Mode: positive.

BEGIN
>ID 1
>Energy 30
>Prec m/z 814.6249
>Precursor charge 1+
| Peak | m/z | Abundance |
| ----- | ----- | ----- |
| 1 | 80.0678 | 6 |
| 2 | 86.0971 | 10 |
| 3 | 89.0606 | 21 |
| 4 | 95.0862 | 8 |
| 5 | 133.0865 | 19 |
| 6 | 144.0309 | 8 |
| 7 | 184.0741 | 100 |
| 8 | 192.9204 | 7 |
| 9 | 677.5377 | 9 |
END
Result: Unassigned. The spectrum may be mixed. tR 117 s.

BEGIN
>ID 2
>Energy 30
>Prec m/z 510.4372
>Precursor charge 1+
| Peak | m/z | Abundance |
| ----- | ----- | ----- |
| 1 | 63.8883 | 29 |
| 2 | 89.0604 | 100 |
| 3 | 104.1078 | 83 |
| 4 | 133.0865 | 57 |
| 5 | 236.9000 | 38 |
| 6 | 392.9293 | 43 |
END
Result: The ion is C27H60NO7+. A better scan would help confirm this. Confidence 0.94. tR 117 s.

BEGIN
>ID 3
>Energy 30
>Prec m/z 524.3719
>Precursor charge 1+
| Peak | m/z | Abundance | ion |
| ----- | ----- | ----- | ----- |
| 1 | 63.3885 | 13 |  |
| 2 | 82.6121 | 11 |  |
| 3 | 91.5528 | 45 |  |
| 4 | 95.7950 | 13 |  |
| 5 | 104.1075 | 48 | C5H14NO+ |
| 6 | 110.9208 | 16 |  |
| 7 | 133.3955 | 12 |  |
| 8 | 184.0735 | 100 | C5H15NO4P+ |
END
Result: The ion is C26H55NO7P+. Likely class: Glycerophospholipids. Confidence 0.99. tR 118 s.

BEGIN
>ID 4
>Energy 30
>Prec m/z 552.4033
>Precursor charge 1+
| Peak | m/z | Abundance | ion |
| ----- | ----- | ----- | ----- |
| 1 | 64.9176 | 14 |  |
| 2 | 95.9262 | 15 |  |
| 3 | 168.8028 | 15 |  |
| 4 | 184.0734 | 100 | C5H15NO4P+ |
| 5 | 307.2390 | 15 |  |
| 6 | 313.0092 | 20 |  |
END
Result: Ion formula probably C28H59NO7P+. Confidence 0.71. tR 120 s.

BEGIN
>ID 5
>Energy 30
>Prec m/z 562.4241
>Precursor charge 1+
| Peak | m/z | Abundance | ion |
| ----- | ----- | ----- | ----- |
| 1 | 89.0799 | 13 |  |
| 2 | 96.9618 | 14 |  |
| 3 | 104.1075 | 100 | C5H14NO+ |
| 4 | 273.0586 | 17 |  |
| 5 | 368.7706 | 16 |  |
| 6 | 478.4486 | 19 |  |
| 7 | 491.7477 | 17 |  |
END
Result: Ion formula probably C30H61NO6P+. A better scan would help confirm this. Confidence 0.86. tR 120 s.

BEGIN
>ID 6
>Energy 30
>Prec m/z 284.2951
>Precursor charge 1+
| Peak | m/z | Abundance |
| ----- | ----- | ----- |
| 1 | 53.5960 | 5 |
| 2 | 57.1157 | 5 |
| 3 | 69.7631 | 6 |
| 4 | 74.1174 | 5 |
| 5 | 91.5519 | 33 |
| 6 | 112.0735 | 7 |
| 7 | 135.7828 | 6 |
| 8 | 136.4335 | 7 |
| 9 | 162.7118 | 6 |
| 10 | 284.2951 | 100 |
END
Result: Ion formula probably C18H38NO+. A better scan would help confirm this. tR 124 s.

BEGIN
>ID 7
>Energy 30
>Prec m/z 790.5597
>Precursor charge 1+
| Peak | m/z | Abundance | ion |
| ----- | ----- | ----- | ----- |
| 1 | 86.0973 | 8 | C5H12N+ |
| 2 | 104.1077 | 2 |  |
| 3 | 125.0003 | 3 |  |
| 4 | 184.0735 | 100 | C5H15NO4P+ |
END
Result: Tentatively the lipid PC 34:2;O2 (C42H80NO10P, [M+H]+). Confidence 0.63. tR 125 s.

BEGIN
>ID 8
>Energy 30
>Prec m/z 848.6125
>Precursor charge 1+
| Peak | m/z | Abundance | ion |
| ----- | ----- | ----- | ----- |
| 1 | 86.0971 | 6 | C5H12N+ |
| 2 | 154.8922 | 4 |  |
| 3 | 184.0736 | 100 | C5H15NO4P+ |
| 4 | 378.1755 | 5 |  |
| 5 | 543.7675 | 5 |  |
END
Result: The ion is C49H87NO8P+. A better scan would help confirm this. Confidence 0.92. tR 125 s.

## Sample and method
Organism or sample type: Homo sapiens
Instrument: Thermo Q Exactive Orbitrap
Extract: methanol
Material: whole blood
Method: reversed-phase C18, positive mode
Clinical group: healthy control
Run details: disease state: Healthy control; chromatography: Reversed phase; Phenomenex Kinetex C18 (30 x 2.1mm,1.7um)
Dataset: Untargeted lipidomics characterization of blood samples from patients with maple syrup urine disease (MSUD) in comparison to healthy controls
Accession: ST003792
